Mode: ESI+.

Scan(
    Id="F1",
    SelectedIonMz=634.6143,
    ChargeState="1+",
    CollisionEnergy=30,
    data={264.2702: (100, "C18H34N+"), 262.2538: (68, "C18H32N+"), 92.1043: 47, 250.2531: 47, 265.2711: 22, 59.0613: 15, 290.0835: 15, 83.0862: (14, "C6H11+"), 95.0862: (13, "C7H11+"), 109.9855: 13, 135.9918: 13}
)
Best ion formula, uncertain: C41H80NO3+. The call may need more than this one scan. Elutes at 193 s.

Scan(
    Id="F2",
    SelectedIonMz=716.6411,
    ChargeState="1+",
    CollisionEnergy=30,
    data={341.3022: 100, 95.0862: (62, "C7H11+"), 57.0707: (51, "C4H9+"), 109.1015: (49, "C8H13+"), 85.1020: (40, "C6H13+"), 71.0864: (38, "C5H11+"), 97.1018: (35, "C7H13+"), 69.0705: (34, "C5H9+"), 83.0862: (29, "C6H11+"), 282.9845: 25, 617.1094: 24, 184.0726: 23, 57.0344: (22, "C3H5O+"), 385.9625: 21}
)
C42H86NO7+; most likely C42H82O7 as [M+NH4]+. No structure assigned. Elutes at 193 s.
Chance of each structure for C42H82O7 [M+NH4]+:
- CCCCCCCCCCCCCCCCCC(=O)OCC(COCC(O)CO)OC(=O)CCCCCCCCCCCCCCCCC (0.16)
- CCCCCCCCCCCCCCCCCC(=O)OCC(COC(=O)CCCCCCCCCCCCCCCCC)OCC(O)CO (in silico) (0.06)
- CCCCCCCCCCCCCCCCCC(=O)OCC(O)COCC(CO)OC(=O)CCCCCCCCCCCCCCCCC (0.05)
- CC(C)CCCCCCCCCCCCCCC(=O)OCC(O)COCC(O)COC(=O)CCCCCCCCCCCCCCC(C)C (0.05)
- CCCCCCCCCCCCCCCCCC(=O)OCC(O)COCC(O)COC(=O)CCCCCCCCCCCCCCCCC (0.04)
- something else (0.64)

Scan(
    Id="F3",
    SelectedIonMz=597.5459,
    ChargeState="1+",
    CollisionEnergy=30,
    data={57.0709: (100, "C4H9+"), 579.5351: 98, 71.0864: (96, "C5H11+"), 95.0861: (80, "C7H11+"), 85.1018: (70, "C6H13+"), 313.2747: (69, "C19H37O3+"), 341.3068: (67, "C21H41O3+"), 81.0709: (46, "C6H9+"), 83.0863: (44, "C6H11+"), 109.1018: (42, "C8H13+"), 97.1016: (26, "C7H13+"), 92.1048: 22, 67.0552: (21, "C5H7+"), 123.1173: (20, "C9H15+"), 267.2697: (15, "C18H35O+"), 69.0709: (13, "C5H9+"), 59.0612: 11, 111.1175: (10, "C8H15+"), 144.9114: 9, 342.6989: 9, 57.0345: (9, "C3H5O+"), 137.1328: (9, "C10H17+")}
)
C37H73O5+; most likely C37H72O5 as [M+H]+. No structure assigned. Elutes at 194 s.

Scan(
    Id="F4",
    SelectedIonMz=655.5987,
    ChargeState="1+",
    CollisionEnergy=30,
    data={59.0613: (100, "C2H7N2+"), 92.1020: 60, 258.3174: 9, 572.0455: 9, 98.0082: 9, 596.3760: 9, 643.3888: 8, 99.0283: 8, 87.9096: 8, 62.0446: 8, 88.1126: (7, "C5H14N+"), 51.0341: 6}
)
Best ion formula, uncertain: C39H79N2O5+. This ion alone may not settle the call. Elutes at 194 s.

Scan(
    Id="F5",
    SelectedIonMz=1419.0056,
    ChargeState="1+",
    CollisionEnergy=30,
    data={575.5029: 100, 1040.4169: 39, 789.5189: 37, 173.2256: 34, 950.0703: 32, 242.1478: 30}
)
Best ion formula, uncertain: C77H146NO17P2+. Much of the strong signal is not assigned to this ion. Elutes at 194 s.

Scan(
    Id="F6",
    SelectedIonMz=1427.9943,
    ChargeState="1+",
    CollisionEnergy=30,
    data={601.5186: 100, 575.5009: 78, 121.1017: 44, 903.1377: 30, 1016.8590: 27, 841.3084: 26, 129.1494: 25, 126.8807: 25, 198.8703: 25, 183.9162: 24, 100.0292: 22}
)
Best ion formula, uncertain: C77H146NaO17P2+. This ion alone may not settle the call. Much of the strong signal is not assigned to this ion. Elutes at 194 s.

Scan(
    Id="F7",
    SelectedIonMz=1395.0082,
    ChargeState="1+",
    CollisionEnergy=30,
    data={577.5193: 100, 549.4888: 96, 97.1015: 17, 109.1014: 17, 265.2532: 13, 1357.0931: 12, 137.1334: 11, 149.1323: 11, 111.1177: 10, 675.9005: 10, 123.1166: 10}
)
Fragments with one fitting formula: 137.1334 C10H17+, 111.1177 C8H15+, 109.1014 C8H13+, 97.1015 C7H13+. Elutes at 195 s.

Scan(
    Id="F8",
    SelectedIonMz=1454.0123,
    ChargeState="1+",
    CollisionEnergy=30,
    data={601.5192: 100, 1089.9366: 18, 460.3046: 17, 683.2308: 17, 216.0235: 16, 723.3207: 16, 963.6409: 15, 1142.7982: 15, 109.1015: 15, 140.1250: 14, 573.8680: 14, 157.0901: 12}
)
Best ion formula, uncertain: C81H147O17P2+. Much of the strong signal is not assigned to this ion. Elutes at 195 s.

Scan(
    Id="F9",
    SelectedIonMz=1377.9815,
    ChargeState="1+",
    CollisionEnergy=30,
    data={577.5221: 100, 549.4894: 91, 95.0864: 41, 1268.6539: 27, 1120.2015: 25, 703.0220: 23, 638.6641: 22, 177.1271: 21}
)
Best ion formula, uncertain: C75H143O17P2+. Much of the strong signal is not assigned to this ion. Elutes at 195 s.

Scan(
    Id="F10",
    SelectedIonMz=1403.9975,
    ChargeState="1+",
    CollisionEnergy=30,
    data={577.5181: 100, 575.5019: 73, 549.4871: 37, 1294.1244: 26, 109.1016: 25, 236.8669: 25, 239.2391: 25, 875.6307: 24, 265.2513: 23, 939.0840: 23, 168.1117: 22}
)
The ion is C77H145O17P2+. A better scan would help confirm this. Much of the strong signal is not assigned to this ion. Elutes at 196 s.

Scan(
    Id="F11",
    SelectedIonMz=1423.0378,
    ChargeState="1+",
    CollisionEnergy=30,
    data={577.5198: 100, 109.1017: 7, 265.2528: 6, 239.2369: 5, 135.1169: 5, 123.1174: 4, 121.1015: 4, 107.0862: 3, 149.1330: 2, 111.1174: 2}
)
The ion is C77H150NO17P2+. Much of the strong signal is not assigned to this ion. Elutes at 197 s.

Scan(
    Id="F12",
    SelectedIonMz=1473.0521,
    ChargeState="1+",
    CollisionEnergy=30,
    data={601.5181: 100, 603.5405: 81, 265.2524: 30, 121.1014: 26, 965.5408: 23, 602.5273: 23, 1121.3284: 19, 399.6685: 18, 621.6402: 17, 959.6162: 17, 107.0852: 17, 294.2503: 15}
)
The ion is C81H152NO17P2+. Much of the strong signal is not assigned to this ion. Elutes at 198 s.

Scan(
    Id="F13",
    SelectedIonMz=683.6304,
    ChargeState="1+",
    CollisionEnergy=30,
    data={59.0614: (100, "C2H7N2+"), 383.3196: (6, "C23H43O4+"), 88.1129: (5, "C5H14N+"), 484.4954: 5, 389.8353: 5, 311.3143: 5, 397.8936: 5, 287.9711: 5, 97.0942: 4, 76.9917: 4}
)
Best ion formula, uncertain: C41H83N2O5+. This ion alone may not settle the call. Elutes at 198 s.

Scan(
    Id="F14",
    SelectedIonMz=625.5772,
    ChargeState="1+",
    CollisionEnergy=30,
    data={341.3056: (100, "C21H41O3+"), 607.5634: 80, 57.0709: (71, "C4H9+"), 85.1019: (69, "C6H13+"), 71.0864: (60, "C5H11+"), 95.0860: (48, "C7H11+"), 81.0709: (38, "C6H9+"), 109.1016: (38, "C8H13+"), 97.1018: (25, "C7H13+"), 59.0613: 23, 123.1177: (23, "C9H15+"), 83.0863: (22, "C6H11+"), 69.0708: (21, "C5H9+"), 67.0551: (19, "C5H7+"), 92.1016: 17, 111.1177: (12, "C8H15+"), 267.2672: 11, 88.1128: 11, 90.9873: 9, 99.1176: (9, "C7H15+"), 55.0554: (9, "C4H7+"), 125.1324: (9, "C9H17+")}
)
Best ion formula, uncertain: C39H77O5+. Elutes at 199 s.

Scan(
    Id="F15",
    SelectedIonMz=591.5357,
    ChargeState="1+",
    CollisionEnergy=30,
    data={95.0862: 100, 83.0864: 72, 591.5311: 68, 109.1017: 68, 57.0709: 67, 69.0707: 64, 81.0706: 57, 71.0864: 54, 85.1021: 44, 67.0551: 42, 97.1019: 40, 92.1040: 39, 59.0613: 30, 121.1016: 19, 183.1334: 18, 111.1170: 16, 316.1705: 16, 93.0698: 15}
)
Tentative formulas, best first: C38H71O4+, score 0.89; C39H67N4+, score 0.10. If C38H71O4+: fragments: 121.1016 C9H13+, 111.1170 C8H15+, 109.1017 C8H13+, 97.1019 C7H13+, 95.0862 C7H11+, 93.0698 C7H9+, 85.1021 C6H13+, 83.0864 C6H11+, 81.0706 C6H9+, 71.0864 C5H11+, 69.0707 C5H9+, 67.0551 C5H7+, 57.0709 C4H9+. Elutes at 199 s.

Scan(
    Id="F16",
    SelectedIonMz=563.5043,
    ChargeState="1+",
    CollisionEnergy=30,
    data={81.0708: (100, "C6H9+"), 57.0708: (95, "C4H9+"), 92.1012: 89, 59.0613: 87, 109.1015: (76, "C8H13+"), 85.1018: (71, "C6H13+"), 71.0865: (67, "C5H11+"), 95.0863: (66, "C7H11+"), 563.5049: (65, "C36H67O4+ (precursor)"), 88.1125: 50, 69.0707: (48, "C5H9+"), 92.1068: 45, 83.0861: (41, "C6H11+"), 97.1018: (38, "C7H13+"), 67.0551: (33, "C5H7+"), 108.0799: 30}
)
C36H67O4+; most likely C36H68O5 as [M+H-H2O]+. No structure assigned. A better scan would help confirm this. Elutes at 199 s.

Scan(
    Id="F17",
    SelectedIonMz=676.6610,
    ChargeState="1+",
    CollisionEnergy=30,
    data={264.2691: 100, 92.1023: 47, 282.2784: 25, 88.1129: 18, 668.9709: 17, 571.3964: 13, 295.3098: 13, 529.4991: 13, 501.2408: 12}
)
Likely the lipid Cer 44:2;O2 (C44H85NO3, [M+H]+). Elutes at 199 s.

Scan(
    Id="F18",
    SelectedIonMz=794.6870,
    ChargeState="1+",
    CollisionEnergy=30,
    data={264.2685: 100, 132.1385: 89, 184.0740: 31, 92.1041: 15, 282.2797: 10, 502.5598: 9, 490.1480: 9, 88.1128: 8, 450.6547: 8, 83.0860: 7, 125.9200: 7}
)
Fragments with one fitting formula: 132.1385 C7H18NO+, 88.1128 C5H14N+, 83.0860 C6H11+. Elutes at 199 s.

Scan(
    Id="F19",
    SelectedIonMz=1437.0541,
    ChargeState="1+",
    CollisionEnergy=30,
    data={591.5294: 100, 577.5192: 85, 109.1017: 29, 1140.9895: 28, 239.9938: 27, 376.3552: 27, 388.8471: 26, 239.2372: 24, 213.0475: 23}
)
Best ion formula, uncertain: C78H152NO17P2+. Much of the strong signal is not assigned to this ion. Elutes at 200 s.

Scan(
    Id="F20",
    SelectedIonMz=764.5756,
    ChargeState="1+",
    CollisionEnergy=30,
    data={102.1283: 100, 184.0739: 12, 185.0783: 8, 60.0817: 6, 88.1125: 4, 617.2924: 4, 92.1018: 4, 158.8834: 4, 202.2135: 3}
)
Fragments with one fitting formula: 102.1283 C6H16N+, 60.0817 C3H10N+. Elutes at 200 s.

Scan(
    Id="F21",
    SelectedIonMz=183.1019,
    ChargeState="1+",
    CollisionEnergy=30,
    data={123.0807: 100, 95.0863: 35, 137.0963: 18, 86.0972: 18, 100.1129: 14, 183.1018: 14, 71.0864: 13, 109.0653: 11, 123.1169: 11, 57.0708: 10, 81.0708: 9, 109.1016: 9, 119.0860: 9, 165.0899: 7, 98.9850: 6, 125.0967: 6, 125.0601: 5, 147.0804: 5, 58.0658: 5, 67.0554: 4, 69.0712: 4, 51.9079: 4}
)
Neutral losses: C2H4O2 to 123.0807. Fragments with one fitting formula: 125.0967 C8H13O+, 123.1169 C9H15+, 119.0860 C9H11+, 109.1016 C8H13+, 109.0653 C7H9O+, 95.0863 C7H11+, 81.0708 C6H9+, 71.0864 C5H11+, 57.0708 C4H9+. The spectrum may be mixed. Elutes at 200 s.

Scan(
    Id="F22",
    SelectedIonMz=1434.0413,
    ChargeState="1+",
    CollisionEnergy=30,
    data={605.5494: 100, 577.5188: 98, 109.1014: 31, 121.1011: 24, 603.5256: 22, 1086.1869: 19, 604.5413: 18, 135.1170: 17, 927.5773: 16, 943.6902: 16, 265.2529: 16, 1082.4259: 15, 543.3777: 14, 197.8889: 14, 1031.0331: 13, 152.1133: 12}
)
Best ion formula, uncertain: C79H151O17P2+. Much of the strong signal is not assigned to this ion. Elutes at 201 s.

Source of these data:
Organism: Homo sapiens
Mass spectrometer: Thermo Q Exactive Orbitrap
Strain: A375
Extract: methanol
Material: melanoma cells
Method: positive ion mode, C18 reversed phase
Sample: chromatography: Reversed phase; Phenomenex Kinetex C18 (30 x 2.1mm,1.7 um)
Study: Ranolazine induced metabolic rewiring improves melanoma responses to targeted therapy and immunotherapy - lipidomics
Accession: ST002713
